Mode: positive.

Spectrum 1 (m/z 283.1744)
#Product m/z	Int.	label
57.0703	7	C4H9+
69.0702	6	C5H9+
81.0700	5	C6H9+
83.0855	6	C6H11+
89.0597	100	C4H9O2+
95.0855	6	C7H11+
97.1012	6	C7H13+
133.0859	40
135.1171	5	C10H15+
177.1122	7	C8H17O4+
Interpretation: Likely Hexaethylene glycol, OCCOCCOCCOCCOCCOCCO or a close isomer (C12H26O7, [M+H]+). Likely class: Organooxygen compounds. Confidence 0.85. Eluted at 212 s.
Possible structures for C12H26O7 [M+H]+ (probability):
- Hexaethylene glycol, OCCOCCOCCOCCOCCOCCO (43%)
- other (57%)

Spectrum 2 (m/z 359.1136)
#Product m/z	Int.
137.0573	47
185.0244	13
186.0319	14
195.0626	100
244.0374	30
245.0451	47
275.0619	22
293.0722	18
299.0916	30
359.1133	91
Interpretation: Neutral losses: C2H4O2 to 299.0916. Candidate ion formulas, none certain: C20H15N4O3+ (score 0.24, explains 79%). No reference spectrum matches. Eluted at 205 s.

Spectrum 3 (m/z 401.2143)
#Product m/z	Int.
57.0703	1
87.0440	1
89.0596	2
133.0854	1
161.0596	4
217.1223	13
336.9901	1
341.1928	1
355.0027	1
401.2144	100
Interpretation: Small ions: 89.0596 C4H9O2+, 57.0703 C4H9+. Candidate ion formulas, none certain: C24H33O3S+ (score 0.27, explains 82%). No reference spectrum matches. Eluted at 244 s.

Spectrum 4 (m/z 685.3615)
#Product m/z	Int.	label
73.0287	2	C3H5O2+
79.0543	3	C6H7+
81.0335	6	C5H5O+
81.0698	2	C6H9+
83.0494	2	C5H7O+
87.0439	12	C4H7O2+
89.0597	25	C4H9O2+
105.0702	2	C8H9+
133.0858	12
685.3617	100	C29H58NaO16+ precursor
Interpretation: Tentative composition C29H58NaO16+. Another ion of the same compound would help confirm this. Confidence 0.70. Eluted at 203 s.

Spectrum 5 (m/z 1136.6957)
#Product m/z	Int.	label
81.0336	9	C5H5O+
83.0490	4
87.0440	40	C4H7O2+
89.0597	100	C4H9O2+
91.0542	4
95.0492	4	C6H7O+
131.0702	11	C6H11O3+
131.0860	4
133.0858	55
177.1123	12	C8H17O4+
Interpretation: [M+NH4]+ of C50H102O26; best candidate, uncertain: OCCOCCOCCOCCOCCOCCOCCOCCOCCOCCOCCOCCOCCOCCOCCOCCOCCOCCOCCOCCOCCOCCOCCOCCOCCO. Confidence 0.65. Eluted at 224 s.
Possible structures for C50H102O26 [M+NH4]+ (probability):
- OCCOCCOCCOCCOCCOCCOCCOCCOCCOCCOCCOCCOCCOCCOCCOCCOCCOCCOCCOCCOCCOCCOCCOCCOCCO (65%)
- other (35%)

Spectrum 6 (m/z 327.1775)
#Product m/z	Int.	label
86.0966	1
89.0597	20	C4H9O2+
107.0854	2	C8H11+
125.0210	1	C4H6NaO3+
133.0858	10
177.1123	2	C8H17O4+
227.1042	1
249.1168	3
267.1199	2	C12H20NaO5+
327.1771	100	C15H28NaO6+ precursor
Interpretation: Ion C15H28NaO6+, likely [M+Na]+ of C15H28O6; structure open. This scan alone may not settle the call. Confidence 0.74. Eluted at 232 s.

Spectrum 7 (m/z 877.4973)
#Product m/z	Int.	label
79.0543	15	C6H7+
81.0338	24	C5H5O+
81.0699	5	C6H9+
83.0489	14	C5H7O+
89.0596	18	C4H9O2+
90.0629	6
95.0491	7	C6H7O+
105.0693	6	C8H9+
107.0492	6	C7H7O+
877.4969	100	C38H78NaO20+ precursor
Interpretation: [M+Na]+ of C38H78O20; best candidate, uncertain: OCCOCCOCCOCCOCCOCCOCCOCCOCCOCCOCCOCCOCCOCCOCCOCCOCCOCCOCCO. Likely class: Organooxygen compounds. Another ion of the same compound would help confirm this. Confidence 0.68. Eluted at 206 s.

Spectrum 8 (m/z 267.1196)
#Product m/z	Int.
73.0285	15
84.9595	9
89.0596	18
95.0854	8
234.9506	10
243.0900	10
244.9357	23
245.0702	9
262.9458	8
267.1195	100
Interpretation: Small ions: 95.0854 C7H11+, 89.0596 C4H9O2+, 73.0285 C3H5O2+. Possible markers: 89.0596 (polyethylene glycol unit). No confident formula. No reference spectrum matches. Eluted at 209 s.

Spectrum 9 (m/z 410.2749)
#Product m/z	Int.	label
67.0545	3
73.0286	4
107.0854	4
109.1011	5	C8H13+
131.0854	6	C10H11+
149.0960	10	C10H13O+
199.1327	100	C11H19O3+
200.1362	5
291.1203	8
351.1418	15
Interpretation: Ion C19H40NO8+, likely [M+NH4]+ of C19H36O8; structure open. Likely class: Fatty Acyls. Confidence 0.87. Eluted at 245 s.
Possible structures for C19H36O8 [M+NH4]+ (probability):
- O=CCCCCCCCC(=O)OCCOCCOCCOCCOCCO (in silico) (6%)
- COC(=O)CCCCCCCCC(=O)OCCOCCOCCOCCO (in silico) (4%)
- O=C(O)CCCCCCCCCC(=O)OCCOCCOCCOCCO (in silico) (3%)
- other (87%)

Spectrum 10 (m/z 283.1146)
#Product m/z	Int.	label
69.0701	3	C5H9+
71.0858	3	C5H11+
81.0700	5	C6H9+
89.0597	50	C4H9O2+
95.0855	4	C7H11+
133.0858	19
163.0733	4	C8H12NaO2+
223.0941	25	C10H16NaO4+
241.0746	3
283.1154	100	C12H20NaO6+ precursor
Interpretation: Ion C12H20NaO6+, likely [M+Na]+ of C12H20O6; structure open. Confidence 0.88. Eluted at 221 s.

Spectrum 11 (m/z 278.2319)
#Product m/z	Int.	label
58.0655	3	C3H8N+
86.0600	5	C4H8NO+
88.0756	5	C4H10NO+
104.0706	3	C4H10NO2+
166.1073	4	C6H16NO4+
186.1851	32	C11H24NO+
204.0437	3
213.9228	4
230.2113	11	C13H28NO2+
278.2320	100	C14H32NO4+ precursor
Interpretation: Ion C14H32NO4+, likely [M+H]+ of C14H31NO4; structure open. Likely class: Organonitrogen compounds. Confidence 0.90. Eluted at 229 s.
Possible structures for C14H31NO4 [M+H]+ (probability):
- CCCCCCCC[N+]([O-])(CCO)CCOCCO (in silico) (18%)
- 3-[2,3-dihydroxypropyl(octyl)amino]propane-1,2-diol, CCCCCCCCN(CC(O)CO)CC(O)CO (4%)
- other (78%)

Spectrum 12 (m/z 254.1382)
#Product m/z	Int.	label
79.0544	29	C6H7+
81.0335	26	C5H5O+
87.0440	34	C4H7O2+
135.0804	68	C9H11O+
191.1067	57	C12H15O2+
203.0222	100
213.9231	49
219.1021	74	C13H15O3+
248.9401	28
254.1388	42	C13H20NO4+ precursor
Interpretation: Ion C13H20NO4+, likely [M+NH4]+ of C13H16O4; structure open. Confidence 0.95. Eluted at 227 s.

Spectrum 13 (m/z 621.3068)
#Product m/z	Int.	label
73.0286	16	C3H5O2+
73.0650	8	C4H9O+
80.0545	9
87.0441	24	C4H7O2+
89.0597	100	C4H9O2+
90.0630	6
102.0673	7
133.0858	48
177.1122	16	C8H17O4+
621.3085	42	C27H50NaO14+ precursor
Interpretation: Ion C27H50NaO14+, likely [M+Na]+ of C27H50O14; structure open. Another ion of the same compound would help confirm this. Confidence 0.82. Eluted at 246 s.

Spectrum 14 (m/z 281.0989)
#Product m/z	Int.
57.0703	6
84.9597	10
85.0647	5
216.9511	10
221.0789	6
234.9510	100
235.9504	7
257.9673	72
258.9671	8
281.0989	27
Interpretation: Tentative composition C12H18NaO6+. This scan alone may not settle the call. Some main peaks are unassigned, so the spectrum may be mixed. Eluted at 230 s.

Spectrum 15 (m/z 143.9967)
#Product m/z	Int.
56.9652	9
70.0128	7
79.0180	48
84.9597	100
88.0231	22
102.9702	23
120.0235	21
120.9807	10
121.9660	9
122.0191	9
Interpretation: Likely inorganic or metal-containing ion. This scan alone may not settle the call. Confidence 0.78. Eluted at 243 s.

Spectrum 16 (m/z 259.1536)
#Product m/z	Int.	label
55.0546	15	C4H7+
67.0545	11	C5H7+
83.0855	10	C6H11+
97.1011	27	C7H13+
107.0855	10	C8H11+
125.0960	24	C8H13O+
215.1278	100	C11H19O4+
235.9505	25
236.9495	21
259.1540	100	C13H23O5+ precursor
Interpretation: Ion C13H23O5+, likely [M+H]+ of C13H22O5; structure open. Confidence 0.74. Eluted at 210 s.
Possible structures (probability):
- 1,4,7-trioxacyclohexadecane-8,16-dione, O=C1CCCCCCCC(=O)OCCOCCO1 as [M+H]+ (37%)
- bis(2-hydroxyethyl) nonanedioate, O=C(CCCCCCCC(=O)OCCO)OCCO as [M+H-H2O]+ (6%)
- other (57%)

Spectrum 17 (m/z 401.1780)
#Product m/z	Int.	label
81.0699	6	C6H9+
89.0597	18	C4H9O2+
158.1176	6
187.0578	7	C6H12NaO5+
232.9279	7
271.1522	8
341.1930	5
343.1725	11	C15H28NaO7+
383.1692	8	C17H28NaO8+
401.1772	100	C17H30NaO9+ precursor
Interpretation: Ion C17H30NaO9+, likely [M+Na]+ of C17H30O9; structure open. Confidence 0.89. Eluted at 228 s.

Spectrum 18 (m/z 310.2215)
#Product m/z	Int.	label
73.0285	4	C3H5O2+
81.0699	6	C6H9+
89.0597	6	C4H9O2+
95.0856	5	C7H11+
143.1066	100	C8H15O2+
258.9364	10
268.9207	12
286.9317	50
291.2171	6
304.9425	5
Interpretation: Tentative composition C14H32NO6+. This spectrum alone may not be enough to confirm it. Confidence 0.65. Eluted at 249 s.

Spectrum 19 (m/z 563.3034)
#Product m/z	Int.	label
73.0286	4	C3H5O2+
80.0546	2
87.0441	5	C4H7O2+
89.0597	28	C4H9O2+
102.0674	2
133.0858	13
177.1118	4	C8H17O4+
188.1032	2
375.1983	2	C16H32NaO8+
563.3037	100	C25H48NaO12+ precursor
Interpretation: Ion C25H48NaO12+, likely [M+Na]+ of C25H48O12; structure open. Another ion of the same compound would help confirm this. Confidence 0.75. Eluted at 241 s.

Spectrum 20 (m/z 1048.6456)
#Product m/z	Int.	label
81.0337	22	C5H5O+
83.0492	5	C5H7O+
87.0441	35	C4H7O2+
89.0597	100	C4H9O2+
91.0540	5	C7H7+
103.0389	5	C4H7O3+
105.0698	9	C8H9+
131.0704	9	C6H11O3+
133.0858	47
177.1120	10	C8H17O4+
Interpretation: [M+NH4]+ of C46H94O24; best candidate, uncertain: OCCOCCOCCOCCOCCOCCOCCOCCOCCOCCOCCOCCOCCOCCOCCOCCOCCOCCOCCOCCOCCOCCOCCO. This scan alone may not settle the call. Confidence 0.61. Eluted at 219 s.
Possible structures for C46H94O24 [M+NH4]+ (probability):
- OCCOCCOCCOCCOCCOCCOCCOCCOCCOCCOCCOCCOCCOCCOCCOCCOCCOCCOCCOCCOCCOCCOCCO (61%)
- other (39%)

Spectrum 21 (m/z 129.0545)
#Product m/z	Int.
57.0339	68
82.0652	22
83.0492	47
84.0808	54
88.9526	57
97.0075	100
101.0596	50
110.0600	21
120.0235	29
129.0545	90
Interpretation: Neutral losses: CO to 101.0596, CH2O2 to 83.0492. Small ions: 57.0339 C3H5O+. No confident formula. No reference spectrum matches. Eluted at 218 s.

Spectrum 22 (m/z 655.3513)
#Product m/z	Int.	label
87.0440	4	C4H7O2+
89.0597	15	C4H9O2+
109.0047	2
133.0857	7
135.0203	2
153.0310	2
177.1118	2	C8H17O4+
187.1327	4	C10H19O3+
595.3298	2	C26H52NaO13+
655.3512	100	C28H56NaO15+ precursor
Interpretation: Ion C28H56NaO15+, likely [M+Na]+ of C28H56O15; structure open. Another ion of the same compound would help confirm this. Confidence 0.84. Eluted at 204 s.

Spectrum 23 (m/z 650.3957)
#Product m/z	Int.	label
87.0440	100	C4H7O2+
89.0596	28	C4H9O2+
131.0702	4	C6H11O3+
133.0858	15
177.1119	3
Interpretation: [M+NH4]+ of C28H56O15, probably CC(=O)OCCOCCOCCOCCOCCOCCOCCOCCOCCOCCOCCOCCOCCO. Likely class: Carboxylic acids and derivatives. Confidence 0.75. Eluted at 204 s.
Possible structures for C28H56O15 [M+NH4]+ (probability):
- CC(=O)OCCOCCOCCOCCOCCOCCOCCOCCOCCOCCOCCOCCOCCO (75%)
- other (25%)

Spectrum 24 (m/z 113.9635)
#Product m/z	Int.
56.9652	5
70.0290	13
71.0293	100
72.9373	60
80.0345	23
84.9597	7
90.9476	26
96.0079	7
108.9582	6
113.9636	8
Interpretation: No confident formula. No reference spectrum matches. Eluted at 207 s.

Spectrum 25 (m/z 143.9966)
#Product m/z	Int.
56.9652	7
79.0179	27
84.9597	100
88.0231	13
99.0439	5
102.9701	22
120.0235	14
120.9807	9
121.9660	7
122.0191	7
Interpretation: Likely inorganic or metal-containing ion. This scan alone may not settle the call. Confidence 0.78. Eluted at 211 s.

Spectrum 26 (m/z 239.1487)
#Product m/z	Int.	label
84.9597	9
89.0597	100	C4H9O2+
107.0702	3
133.0858	39
177.1128	3
198.0007	10
216.0113	10
216.9504	5
234.9610	7
239.1463	4	C10H23O6+ precursor
Interpretation: [M+H]+ of C10H22O6, probably pentaethylene glycol, OCCOCCOCCOCCOCCO. Likely class: Organooxygen compounds. Confidence 0.87. Eluted at 223 s.
Possible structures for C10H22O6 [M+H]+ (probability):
- pentaethylene glycol, OCCOCCOCCOCCOCCO (87%)
- other (13%)

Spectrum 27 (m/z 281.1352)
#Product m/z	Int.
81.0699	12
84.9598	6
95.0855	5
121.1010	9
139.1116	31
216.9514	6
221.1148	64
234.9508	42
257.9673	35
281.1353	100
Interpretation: Likely metal adduct ion. Confidence 0.56. Eluted at 248 s.

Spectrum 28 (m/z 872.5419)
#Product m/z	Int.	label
73.0650	3
87.0441	24	C4H7O2+
89.0597	100	C4H9O2+
117.0909	3
131.0702	6	C6H11O3+
133.0859	55
175.0965	3
177.1121	12	C8H17O4+
447.3468	3
Interpretation: [M+NH4]+ of C38H78O20, probably OCCOCCOCCOCCOCCOCCOCCOCCOCCOCCOCCOCCOCCOCCOCCOCCOCCOCCOCCO. Likely class: Organooxygen compounds. Confidence 0.73. Eluted at 206 s.
Possible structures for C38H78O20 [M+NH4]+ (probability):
- OCCOCCOCCOCCOCCOCCOCCOCCOCCOCCOCCOCCOCCOCCOCCOCCOCCOCCOCCO (73%)
- other (27%)

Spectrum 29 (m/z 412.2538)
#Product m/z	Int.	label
83.0856	5	C6H11+
89.0597	7	C4H9O2+
91.0542	5	C7H7+
105.0698	9	C8H9+
133.1010	25
201.1119	100	C10H17O4+
202.1152	5
215.0735	11
245.1380	13
377.2170	9	C18H33O8+
Interpretation: Ion C18H38NO9+, likely [M+NH4]+ of C18H34O9; structure open. Confidence 0.82. Eluted at 210 s.
Possible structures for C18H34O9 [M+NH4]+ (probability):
- O=C(O)CCCCCCC(=O)OCCOCCOCCOCCOCCO (in silico) (15%)
- other (85%)

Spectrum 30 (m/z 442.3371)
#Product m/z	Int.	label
57.0339	8	C3H5O+
59.0495	100	C3H7O+
99.0803	2
115.0753	4
117.0909	40	C6H13O2+
175.1327	14	C9H19O3+
233.1745	4	C12H25O4+
425.3105	2
Interpretation: [M+NH4]+ of C21H44O8, probably PPG (7), CC(O)COC(C)COC(C)COC(C)COC(C)COC(C)COC(C)CO. Likely class: Organooxygen compounds. Confidence 0.86. Eluted at 250 s.
Possible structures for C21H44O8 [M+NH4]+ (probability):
- PPG (7), CC(O)COC(C)COC(C)COC(C)COC(C)COC(C)COC(C)CO (86%)
- CC(O)COCC(C)OCC(C)OCC(C)OCC(C)OCC(C)OCC(C)O (3%)
- other (11%)

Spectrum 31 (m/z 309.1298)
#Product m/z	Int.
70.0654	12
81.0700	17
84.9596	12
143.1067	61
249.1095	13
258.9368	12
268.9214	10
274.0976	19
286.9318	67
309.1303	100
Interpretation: Neutral losses: C2H4O2 to 249.1095. Small ions: 81.0700 C6H9+, 70.0654 C4H8N+. Possible markers: 70.0654 (proline immonium). No confident formula. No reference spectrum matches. Eluted at 246 s.

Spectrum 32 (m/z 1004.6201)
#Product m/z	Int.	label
73.0650	4
87.0440	27	C4H7O2+
89.0597	100	C4H9O2+
107.0702	3
117.0910	3
131.0702	6	C6H11O3+
133.0858	53
175.0965	4
177.1120	11	C8H17O4+
447.3467	4
Interpretation: [M+NH4]+ of C44H90O23, probably OCCOCCOCCOCCOCCOCCOCCOCCOCCOCCOCCOCCOCCOCCOCCOCCOCCOCCOCCOCCOCCOCCO. Likely class: Organooxygen compounds. Confidence 0.75. Eluted at 215 s.
Possible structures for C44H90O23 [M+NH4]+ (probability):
- OCCOCCOCCOCCOCCOCCOCCOCCOCCOCCOCCOCCOCCOCCOCCOCCOCCOCCOCCOCCOCCOCCO (75%)
- other (25%)

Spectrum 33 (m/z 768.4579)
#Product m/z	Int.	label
59.0496	15	C3H7O+
73.0286	96	C3H5O2+
81.0337	10	C5H5O+
87.0441	31	C4H7O2+
89.0597	100	C4H9O2+
117.0545	47	C5H9O3+
131.0701	6	C6H11O3+
133.0860	55
161.0812	8	C7H13O4+
177.1125	13	C8H17O4+
Interpretation: Ion C33H70NO18+, likely [M+NH4]+ of C33H66O18; structure open. Confidence 0.75. Eluted at 212 s.
Possible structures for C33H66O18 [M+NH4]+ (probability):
- O=C(O)CCOCCOCCOCCOCCOCCOCCOCCOCCOCCOCCOCCOCCOCCOCCOCCO (20%)
- COC(=O)COCCOCCOCCOCCOCCOCCOCCOCCOCCOCCOCCOCCOCCOCCOCCO (11%)
- O=COCCOCCOCCOCCOCCOCCOCCOCCOCCOCCOCCOCCOCCOCCOCCOCCO (in silico) (9%)
- other (60%)

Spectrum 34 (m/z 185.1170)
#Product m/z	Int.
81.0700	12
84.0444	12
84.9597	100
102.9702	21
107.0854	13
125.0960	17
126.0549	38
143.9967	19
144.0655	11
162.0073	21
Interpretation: Ion C10H17O3+, likely [M+H]+ of C10H16O3; structure open. Some main peaks are unassigned, so the spectrum may be mixed. Eluted at 217 s.

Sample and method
Species: Homo sapiens
Acquired on: Q Exactive
Study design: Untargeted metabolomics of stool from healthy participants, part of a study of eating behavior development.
Clinical group: healthy
Material: stool
Extract: ethanol-water (9:1)
Method: C18 RP-UHPLC, Q Exactive, positive mode
Title: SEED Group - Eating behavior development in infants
Keywords: Metabolomics
MassIVE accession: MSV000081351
